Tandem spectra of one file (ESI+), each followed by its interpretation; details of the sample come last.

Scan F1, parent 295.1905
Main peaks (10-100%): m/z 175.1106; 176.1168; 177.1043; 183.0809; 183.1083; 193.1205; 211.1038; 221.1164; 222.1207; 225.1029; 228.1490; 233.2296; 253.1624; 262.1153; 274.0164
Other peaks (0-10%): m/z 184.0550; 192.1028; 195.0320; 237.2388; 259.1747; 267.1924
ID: Tentative composition C17H27O4+. Eluted at 343 s.

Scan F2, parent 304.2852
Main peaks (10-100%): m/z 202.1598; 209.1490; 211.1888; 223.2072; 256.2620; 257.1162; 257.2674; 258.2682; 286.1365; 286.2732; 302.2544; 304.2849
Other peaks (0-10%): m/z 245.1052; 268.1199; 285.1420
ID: Tentative composition C17H38NO3+. A better scan would help confirm this. Eluted at 344 s.

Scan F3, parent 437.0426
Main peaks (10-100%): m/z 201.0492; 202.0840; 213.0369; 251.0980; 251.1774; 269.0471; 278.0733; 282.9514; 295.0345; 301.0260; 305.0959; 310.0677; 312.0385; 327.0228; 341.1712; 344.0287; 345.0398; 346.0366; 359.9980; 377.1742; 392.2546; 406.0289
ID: Formula candidates: C19H12F3N2O5S+ 0.31. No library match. Eluted at 349 s.

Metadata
MS platform: maXis
Sample: run type: blank; method: C18 reversed phase, ESI, maXis Q-TOF
Dataset: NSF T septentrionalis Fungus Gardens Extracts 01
